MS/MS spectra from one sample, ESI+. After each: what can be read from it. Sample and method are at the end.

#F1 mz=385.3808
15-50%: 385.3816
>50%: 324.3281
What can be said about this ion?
Ion C23H49N2O2+, likely [M+H]+ of C23H48N2O2; structure open. Confidence 0.71. RT = 10.0 min.
Candidates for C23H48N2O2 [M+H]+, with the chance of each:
  N,N-dimethyl-3-(octadecanoylamino)propan-1-amine oxide, CCCCCCCCCCCCCCCCCC(=O)NCCC[N+](C)(C)[O-] (37%)
  N-[2-(2-hydroxyethylamino)ethyl]nonadecanamide, CCCCCCCCCCCCCCCCCCC(=O)NCCNCCO (7%)
  other (56%)
Peaks:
  324.3281 C21H42NO+ loss of C2H7NO
  385.3816 C23H49N2O2+ (precursor)

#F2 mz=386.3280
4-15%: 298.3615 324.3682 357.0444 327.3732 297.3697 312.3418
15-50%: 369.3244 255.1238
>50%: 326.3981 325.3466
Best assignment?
Best ion formula, uncertain: C22H44NO4+. Some main peaks are unassigned, so the spectrum may be mixed. RT = 10.0 min

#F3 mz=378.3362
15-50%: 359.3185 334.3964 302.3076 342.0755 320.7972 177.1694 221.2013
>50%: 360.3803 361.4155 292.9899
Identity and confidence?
Composition C22H45NNaO2+; not identified further. Another ion of the same compound would help confirm this. Some main peaks are unassigned, so the spectrum may be mixed. RT = 10.0 min

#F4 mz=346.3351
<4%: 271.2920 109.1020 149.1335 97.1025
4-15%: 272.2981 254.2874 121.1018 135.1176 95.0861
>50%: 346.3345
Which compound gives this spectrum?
Low-mass fragments fit 135.1176 C10H15+, 121.1018 C9H13+, 109.1020 C8H13+, 95.0861 C7H11+. RT = 10.1 min

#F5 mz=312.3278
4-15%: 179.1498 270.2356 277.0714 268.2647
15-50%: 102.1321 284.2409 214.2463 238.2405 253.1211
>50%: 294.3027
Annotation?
Best ion formula, uncertain: C20H42NO+. This scan alone may not settle the call. Some main peaks are unassigned, so the spectrum may be mixed. RT = 10.1 min

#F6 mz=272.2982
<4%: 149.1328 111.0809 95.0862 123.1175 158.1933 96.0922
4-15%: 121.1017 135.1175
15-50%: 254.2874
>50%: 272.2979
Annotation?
Losses from the precursor: H2O to 254.2874. RT = 10.1 min

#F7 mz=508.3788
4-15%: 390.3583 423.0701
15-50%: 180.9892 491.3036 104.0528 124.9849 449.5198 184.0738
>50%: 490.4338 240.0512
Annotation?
Best ion formula, uncertain: C26H55NO6P+. Some main peaks are unassigned, so the spectrum may be mixed. RT = 10.1 min

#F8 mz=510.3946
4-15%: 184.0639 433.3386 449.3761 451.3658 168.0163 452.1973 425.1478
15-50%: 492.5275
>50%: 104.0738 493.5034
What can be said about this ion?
Best ion formula, uncertain: C26H57NO6P+. RT = 10.2 min

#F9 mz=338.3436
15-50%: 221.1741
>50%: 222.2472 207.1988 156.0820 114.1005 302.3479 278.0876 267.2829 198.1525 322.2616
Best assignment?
Best ion formula, uncertain: C22H44NO+. This scan alone may not settle the call. Some main peaks are unassigned, so the spectrum may be mixed. RT = 10.2 min

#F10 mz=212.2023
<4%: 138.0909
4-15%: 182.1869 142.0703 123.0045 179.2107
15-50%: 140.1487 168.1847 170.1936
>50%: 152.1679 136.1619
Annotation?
Best ion formula, uncertain: C13H26NO+. This scan alone may not settle the call. Some main peaks are unassigned, so the spectrum may be mixed. RT = 10.3 min

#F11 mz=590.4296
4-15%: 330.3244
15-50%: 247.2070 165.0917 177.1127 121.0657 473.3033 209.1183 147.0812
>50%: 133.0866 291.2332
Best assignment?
[M+NH4]+ of C31H56O9; a weak lead is CCCCCCCCCc1ccc(OCCOCCOCCOCCOCCOCCOCCOCCO)cc1 or something close to it. Confidence 0.52. RT = 10.3 min.
Candidates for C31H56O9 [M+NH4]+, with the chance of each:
  CCCCCCCCCc1ccc(OCCOCCOCCOCCOCCOCCOCCOCCO)cc1 (33%)
  CCC(C)CCC(CC)c1ccc(OCCOCCOCCOCCOCCOCCOCCOCCO)cc1 (4%)
  CCCCCCC(C)(C)c1ccc(OCCOCCOCCOCCOCCOCCOCCOCCO)cc1 (4%)
  CCCCC(CCCC)c1ccc(OCCOCCOCCOCCOCCOCCOCCOCCO)cc1 (3%)
  other (56%)
Peaks:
  121.0657 C8H9O+
  147.0812 C10H11O+
  165.0917 C10H13O2+
  209.1183 C12H17O3+
  247.2070 C17H27O+
  291.2332 C19H31O2+

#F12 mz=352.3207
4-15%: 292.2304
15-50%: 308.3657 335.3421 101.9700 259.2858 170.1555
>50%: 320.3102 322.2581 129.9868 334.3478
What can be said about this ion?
Composition C20H43NNaO2+; not identified further. Another ion of the same compound would help confirm this. Some main peaks are unassigned, so the spectrum may be mixed. RT = 10.3 min

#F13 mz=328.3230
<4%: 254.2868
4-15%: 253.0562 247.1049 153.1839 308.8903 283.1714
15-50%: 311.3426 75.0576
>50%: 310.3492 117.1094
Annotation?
Best ion formula, uncertain: C20H42NO2+. Some main peaks are unassigned, so the spectrum may be mixed. RT = 10.4 min

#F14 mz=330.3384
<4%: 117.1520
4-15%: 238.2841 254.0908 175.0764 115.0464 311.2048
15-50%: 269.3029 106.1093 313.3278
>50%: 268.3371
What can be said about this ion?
Best ion formula, uncertain: C20H44NO2+. Some main peaks are unassigned, so the spectrum may be mixed. RT = 10.5 min

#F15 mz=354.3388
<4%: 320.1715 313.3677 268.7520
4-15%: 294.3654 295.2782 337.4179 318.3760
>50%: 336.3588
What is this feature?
Best ion formula, uncertain: C22H44NO2+. This scan alone may not settle the call. Some main peaks are unassigned, so the spectrum may be mixed. RT = 10.5 min

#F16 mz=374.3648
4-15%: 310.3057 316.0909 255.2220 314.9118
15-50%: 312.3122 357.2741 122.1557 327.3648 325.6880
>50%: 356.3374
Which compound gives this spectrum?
Best ion formula, uncertain: C22H48NO3+. Some main peaks are unassigned, so the spectrum may be mixed. RT = 10.5 min

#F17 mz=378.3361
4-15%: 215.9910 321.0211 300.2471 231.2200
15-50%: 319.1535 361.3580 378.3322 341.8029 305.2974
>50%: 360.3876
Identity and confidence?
Best ion formula, uncertain: C22H45NNaO2+. Another ion of the same compound would help confirm this. Some main peaks are unassigned, so the spectrum may be mixed. RT = 10.5 min

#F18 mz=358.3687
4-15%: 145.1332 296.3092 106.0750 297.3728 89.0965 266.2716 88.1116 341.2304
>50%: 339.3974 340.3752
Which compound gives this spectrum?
Best ion formula, uncertain: C22H48NO2+. This scan alone may not settle the call. RT = 10.6 min

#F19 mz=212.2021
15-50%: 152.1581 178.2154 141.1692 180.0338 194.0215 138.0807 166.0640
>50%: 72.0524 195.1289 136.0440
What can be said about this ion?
Best ion formula, uncertain: C13H26NO+. This scan alone may not settle the call. Some main peaks are unassigned, so the spectrum may be mixed. RT = 10.7 min

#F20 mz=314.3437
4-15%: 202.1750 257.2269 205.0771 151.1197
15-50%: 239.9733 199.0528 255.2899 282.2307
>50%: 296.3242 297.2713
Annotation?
Best ion formula, uncertain: C20H44NO+. This scan alone may not settle the call. Some main peaks are unassigned, so the spectrum may be mixed. RT = 10.8 min

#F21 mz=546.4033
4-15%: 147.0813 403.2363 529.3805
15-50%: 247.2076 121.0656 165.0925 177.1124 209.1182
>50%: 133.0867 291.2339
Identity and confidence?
[M+NH4]+ of C29H52O8; a weak lead is CCCCCCCCCc1ccc(OCCOCCOCCOCCOCCOCCOCCO)cc1 or something close to it. Confidence 0.51. RT = 10.9 min.
Candidates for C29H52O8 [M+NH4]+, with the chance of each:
  CCCCCCCCCc1ccc(OCCOCCOCCOCCOCCOCCOCCO)cc1 (21%)
  CCCCCCC(C)(C)c1ccc(OCCOCCOCCOCCOCCOCCOCCO)cc1 (17%)
  other (62%)
Peaks:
  121.0656 C8H9O+
  147.0813 C10H11O+
  165.0925 C10H13O2+
  209.1182 C12H17O3+
  247.2076 C17H27O+
  291.2339 C19H31O2+
  403.2363 C20H35O8+ loss of C9H21N

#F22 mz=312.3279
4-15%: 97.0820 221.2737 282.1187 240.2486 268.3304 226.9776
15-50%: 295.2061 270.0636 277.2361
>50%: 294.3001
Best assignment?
Composition C20H42NO+; not identified further. This scan alone may not settle the call. Some main peaks are unassigned, so the spectrum may be mixed. RT = 10.9 min

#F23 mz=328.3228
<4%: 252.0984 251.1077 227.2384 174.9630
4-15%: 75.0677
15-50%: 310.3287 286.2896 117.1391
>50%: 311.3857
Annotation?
Composition C20H42NO2+; not identified further. Some main peaks are unassigned, so the spectrum may be mixed. RT = 11.1 min

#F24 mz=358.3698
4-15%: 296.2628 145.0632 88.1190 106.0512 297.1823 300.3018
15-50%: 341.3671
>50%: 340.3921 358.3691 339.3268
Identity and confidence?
Best ion formula, uncertain: C22H48NO2+. RT = 11.1 min

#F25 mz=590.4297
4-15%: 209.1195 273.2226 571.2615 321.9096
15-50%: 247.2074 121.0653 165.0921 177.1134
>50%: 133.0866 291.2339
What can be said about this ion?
[M+NH4]+ of C31H56O9; a weak lead is CCCCCCCCCc1ccc(OCCOCCOCCOCCOCCOCCOCCOCCO)cc1 or something close to it. Confidence 0.52. RT = 11.1 min.
Candidates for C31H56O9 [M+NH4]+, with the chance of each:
  CCCCCCCCCc1ccc(OCCOCCOCCOCCOCCOCCOCCOCCO)cc1 (33%)
  CCC(C)CCC(CC)c1ccc(OCCOCCOCCOCCOCCOCCOCCOCCO)cc1 (4%)
  CCCCCCC(C)(C)c1ccc(OCCOCCOCCOCCOCCOCCOCCOCCO)cc1 (4%)
  CCCCC(CCCC)c1ccc(OCCOCCOCCOCCOCCOCCOCCOCCO)cc1 (3%)
  other (56%)
Peaks:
  121.0653 C8H9O+
  165.0921 C10H13O2+
  247.2074 C17H27O+
  273.2226 C19H29O+
  291.2339 C19H31O2+

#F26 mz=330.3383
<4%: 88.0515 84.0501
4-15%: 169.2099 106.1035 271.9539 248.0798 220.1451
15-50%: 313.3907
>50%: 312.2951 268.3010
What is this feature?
Composition C20H44NO2+; not identified further. Some main peaks are unassigned, so the spectrum may be mixed. RT = 11.1 min

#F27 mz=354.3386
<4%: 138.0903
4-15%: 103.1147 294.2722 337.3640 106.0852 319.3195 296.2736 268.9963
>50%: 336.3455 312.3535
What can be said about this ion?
Best ion formula, uncertain: C22H44NO2+. Some main peaks are unassigned, so the spectrum may be mixed. RT = 11.2 min

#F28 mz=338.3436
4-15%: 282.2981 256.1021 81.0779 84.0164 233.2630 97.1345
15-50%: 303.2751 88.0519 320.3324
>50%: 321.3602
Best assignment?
Best ion formula, uncertain: C22H44NO+. Another ion of the same compound would help confirm this. Some main peaks are unassigned, so the spectrum may be mixed. RT = 11.2 min

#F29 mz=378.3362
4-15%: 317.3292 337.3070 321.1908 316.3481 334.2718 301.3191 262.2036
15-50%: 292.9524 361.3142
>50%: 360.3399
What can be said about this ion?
Composition C22H45NNaO2+; not identified further. Another ion of the same compound would help confirm this. Some main peaks are unassigned, so the spectrum may be mixed. RT = 11.2 min

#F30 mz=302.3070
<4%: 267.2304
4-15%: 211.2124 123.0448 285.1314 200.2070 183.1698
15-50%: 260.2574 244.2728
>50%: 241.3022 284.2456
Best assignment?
Best ion formula, uncertain: C18H40NO2+. Some main peaks are unassigned, so the spectrum may be mixed. RT = 11.3 min

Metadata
Species: Homo sapiens
Instrument: LTQ Orbitrap Velos
Preparation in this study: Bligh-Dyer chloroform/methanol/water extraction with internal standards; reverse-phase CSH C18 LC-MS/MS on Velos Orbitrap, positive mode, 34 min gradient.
Treatment: viral protein E plasmid
Strain: HEK293T
Material: cells
Time: 48 h
Study: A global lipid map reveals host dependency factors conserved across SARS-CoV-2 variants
